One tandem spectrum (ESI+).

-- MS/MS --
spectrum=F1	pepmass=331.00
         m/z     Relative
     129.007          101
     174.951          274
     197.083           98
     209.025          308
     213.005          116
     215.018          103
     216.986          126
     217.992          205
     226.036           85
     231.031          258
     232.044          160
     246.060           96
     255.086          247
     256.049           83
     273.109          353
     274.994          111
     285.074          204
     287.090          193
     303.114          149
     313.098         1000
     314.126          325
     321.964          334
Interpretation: Reads as metal adduct ion. Estimated probability 0.59.

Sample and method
Species: Xenorhabdus nematophila
Mass spectrometer: LTQ Velos
Study design: Siderophores (desferrioxamines) were collected from Xenorhabdus nematophila and analysed by LC-MS/MS for molecular networking. The runs appear to be HPLC fractions of culture extracts, with no defined treatment groups.
Run details: method: LTQ Velos LC-MS/MS
Dataset: desferrioxamine Xenorhabdus
